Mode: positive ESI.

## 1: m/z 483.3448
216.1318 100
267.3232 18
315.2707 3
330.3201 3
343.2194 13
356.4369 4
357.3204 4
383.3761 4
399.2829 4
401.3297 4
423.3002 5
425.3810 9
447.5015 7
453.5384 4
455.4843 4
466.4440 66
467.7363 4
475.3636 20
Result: Tentative composition C29H48NaO4+. Another ion of the same compound would help confirm this. Observed at 2971 s.

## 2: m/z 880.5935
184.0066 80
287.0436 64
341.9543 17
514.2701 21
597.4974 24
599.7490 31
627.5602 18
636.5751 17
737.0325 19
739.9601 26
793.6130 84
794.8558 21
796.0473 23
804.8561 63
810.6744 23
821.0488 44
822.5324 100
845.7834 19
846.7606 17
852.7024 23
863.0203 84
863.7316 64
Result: Tentative composition C45H87NO13P+. Another ion of the same compound would help confirm this. Much of the strong signal is not assigned to this ion. Observed at 2913 s.

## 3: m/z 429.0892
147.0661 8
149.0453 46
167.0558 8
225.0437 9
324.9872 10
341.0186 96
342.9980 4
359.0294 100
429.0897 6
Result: Likely siloxane background ion. Observed at 2992 s.

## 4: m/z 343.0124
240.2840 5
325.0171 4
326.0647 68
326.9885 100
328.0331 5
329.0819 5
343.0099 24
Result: Likely inorganic or metal-containing ion. A better scan would help confirm this. Observed at 3006 s.

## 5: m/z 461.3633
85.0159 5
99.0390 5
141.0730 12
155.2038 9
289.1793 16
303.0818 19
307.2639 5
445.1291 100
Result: The ion is C29H49O4+. A better scan would help confirm this. Much of the strong signal is not assigned to this ion. Observed at 2996 s.

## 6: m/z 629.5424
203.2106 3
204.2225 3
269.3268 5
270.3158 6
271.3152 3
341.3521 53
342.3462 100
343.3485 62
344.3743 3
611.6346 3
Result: Tentative composition C41H71O4+. What was isolated is the M+2 isotope of that ion. Observed at 2944 s.

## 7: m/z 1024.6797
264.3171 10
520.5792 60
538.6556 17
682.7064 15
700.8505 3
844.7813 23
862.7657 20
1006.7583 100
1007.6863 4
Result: Tentative composition C52H98NO18+. A better scan would help confirm this. Much of the strong signal is not assigned to this ion. Observed at 2928 s.

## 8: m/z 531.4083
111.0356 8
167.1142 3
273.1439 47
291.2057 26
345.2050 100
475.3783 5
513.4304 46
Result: Tentative composition C30H59O5S+. A better scan would help confirm this. Much of the strong signal is not assigned to this ion. Observed at 2919 s.

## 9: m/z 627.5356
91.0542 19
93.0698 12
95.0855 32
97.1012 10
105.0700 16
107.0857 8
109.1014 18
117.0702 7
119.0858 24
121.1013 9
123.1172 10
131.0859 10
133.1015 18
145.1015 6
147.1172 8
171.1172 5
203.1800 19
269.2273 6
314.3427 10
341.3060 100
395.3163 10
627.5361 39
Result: Tentative composition C41H71O4+. Observed at 2925 s.
Fragment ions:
- 627.5361 C41H71O4+ precursor
- 395.3163 C24H43O4+
- 341.3060 C21H41O3+
- 269.2273 C20H29+
- 203.1800 C15H23+
- 171.1172 C13H15+
- 147.1172 C11H15+
- 145.1015 C11H13+
- 133.1015 C10H13+
- 131.0859 C10H11+
- 123.1172 C9H15+
- 121.1013 C9H13+
- 119.0858 C9H11+
- 117.0702 C9H9+
- 109.1014 C8H13+
- 107.0857 C8H11+
- 105.0700 C8H9+
- 97.1012 C7H13+
- 95.0855 C7H11+
- 93.0698 C7H9+
- 91.0542 C7H7+

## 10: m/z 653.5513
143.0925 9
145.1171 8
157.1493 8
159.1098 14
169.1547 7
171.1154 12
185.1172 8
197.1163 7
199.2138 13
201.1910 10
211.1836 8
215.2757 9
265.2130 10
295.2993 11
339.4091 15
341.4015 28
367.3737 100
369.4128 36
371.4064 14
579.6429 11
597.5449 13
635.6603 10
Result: The ion is C43H73O4+. A better scan would help confirm this. Much of the strong signal is not assigned to this ion. Observed at 2916 s.

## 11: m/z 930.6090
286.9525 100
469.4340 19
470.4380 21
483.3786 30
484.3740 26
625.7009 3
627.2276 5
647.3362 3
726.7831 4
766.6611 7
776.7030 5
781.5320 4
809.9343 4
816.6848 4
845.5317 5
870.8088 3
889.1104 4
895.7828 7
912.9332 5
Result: Tentative composition C49H89NO13P+. Another ion of the same compound would help confirm this. Much of the strong signal is not assigned to this ion. Observed at 2988 s.

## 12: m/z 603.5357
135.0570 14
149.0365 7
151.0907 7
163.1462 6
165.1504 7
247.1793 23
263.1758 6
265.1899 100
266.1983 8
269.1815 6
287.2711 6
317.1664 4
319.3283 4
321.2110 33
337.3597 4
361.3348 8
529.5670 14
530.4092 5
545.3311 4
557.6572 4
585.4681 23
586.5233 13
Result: The ion is C39H71O4+. A better scan would help confirm this. Much of the strong signal is not assigned to this ion. Observed at 2885 s.

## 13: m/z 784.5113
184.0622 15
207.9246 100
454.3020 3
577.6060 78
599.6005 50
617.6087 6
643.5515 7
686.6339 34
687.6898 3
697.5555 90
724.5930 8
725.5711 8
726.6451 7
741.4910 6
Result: Tentative composition C40H76NNaO10P+. Another ion of the same compound would help confirm this. Observed at 2979 s.

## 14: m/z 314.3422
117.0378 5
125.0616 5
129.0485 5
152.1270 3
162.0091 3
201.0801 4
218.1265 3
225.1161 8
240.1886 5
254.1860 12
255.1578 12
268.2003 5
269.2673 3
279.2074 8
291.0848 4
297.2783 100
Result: Tentative composition C20H44NO+. Much of the strong signal is not assigned to this ion. Observed at 2977 s.

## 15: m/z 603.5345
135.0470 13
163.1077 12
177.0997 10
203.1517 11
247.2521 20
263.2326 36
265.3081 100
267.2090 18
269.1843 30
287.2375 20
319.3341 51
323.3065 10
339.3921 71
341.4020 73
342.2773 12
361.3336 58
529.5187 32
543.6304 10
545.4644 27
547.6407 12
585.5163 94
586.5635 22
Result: Tentative composition C39H71O4+. A better scan would help confirm this. Observed at 2952 s.

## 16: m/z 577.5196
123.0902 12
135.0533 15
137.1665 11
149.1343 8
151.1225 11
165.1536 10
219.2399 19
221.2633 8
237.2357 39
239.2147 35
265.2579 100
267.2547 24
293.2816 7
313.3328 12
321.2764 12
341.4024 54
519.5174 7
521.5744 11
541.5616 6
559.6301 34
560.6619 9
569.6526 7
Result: The ion is C37H69O4+. A better scan would help confirm this. Much of the strong signal is not assigned to this ion. Observed at 2999 s.

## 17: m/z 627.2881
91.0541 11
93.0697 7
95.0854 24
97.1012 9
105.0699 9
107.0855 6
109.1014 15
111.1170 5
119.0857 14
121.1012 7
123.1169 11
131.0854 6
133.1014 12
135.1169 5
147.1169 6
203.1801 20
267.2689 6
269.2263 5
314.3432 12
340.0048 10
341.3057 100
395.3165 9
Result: By mass alone: 147.1169 C11H15+, 133.1014 C10H13+, 131.0854 C10H11+, 123.1169 C9H15+, 121.1012 C9H13+, 119.0857 C9H11+, 111.1170 C8H15+, 109.1014 C8H13+, 107.0855 C8H11+, 105.0699 C8H9+, 97.1012 C7H13+, 95.0854 C7H11+, 93.0697 C7H9+, 91.0541 C7H7+. Candidate ion formulas, none certain: C28H43N4O12+, score 0.10. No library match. Observed at 3025 s.

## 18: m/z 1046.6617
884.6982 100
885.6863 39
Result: Tentative composition C52H97NNaO18+. Another ion of the same compound would help confirm this. Observed at 2929 s.

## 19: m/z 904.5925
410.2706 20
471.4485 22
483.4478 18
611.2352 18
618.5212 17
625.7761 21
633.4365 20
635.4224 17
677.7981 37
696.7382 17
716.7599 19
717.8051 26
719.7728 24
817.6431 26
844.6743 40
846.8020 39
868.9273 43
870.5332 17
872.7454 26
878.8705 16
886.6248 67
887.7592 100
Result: Tentative composition C47H87NO13P+. Much of the strong signal is not assigned to this ion. Observed at 2926 s.

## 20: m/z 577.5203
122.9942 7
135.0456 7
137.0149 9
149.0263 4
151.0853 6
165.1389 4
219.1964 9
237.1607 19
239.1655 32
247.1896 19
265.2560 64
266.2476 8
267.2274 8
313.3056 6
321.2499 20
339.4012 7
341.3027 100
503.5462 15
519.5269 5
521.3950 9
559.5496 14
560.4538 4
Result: The ion is C37H69O4+. A better scan would help confirm this. Observed at 2934 s.

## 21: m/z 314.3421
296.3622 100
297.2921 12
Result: Tentative composition C20H44NO+. Much of the strong signal is not assigned to this ion. Observed at 2909 s.

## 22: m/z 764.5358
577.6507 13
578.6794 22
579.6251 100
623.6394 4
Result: Tentative composition C40H77NO10P+. What was isolated is the M+2 isotope of that ion. Observed at 2978 s.

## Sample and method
Species: Homo sapiens
MS platform: LTQ Orbitrap Velos
Study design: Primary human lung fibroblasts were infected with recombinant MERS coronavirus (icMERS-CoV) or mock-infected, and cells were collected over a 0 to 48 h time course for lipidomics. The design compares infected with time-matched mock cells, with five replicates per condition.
Time: 12 h
Method: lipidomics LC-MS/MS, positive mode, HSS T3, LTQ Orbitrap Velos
Treatment: mock infection (no virus)
Material: primary lung fibroblasts
Data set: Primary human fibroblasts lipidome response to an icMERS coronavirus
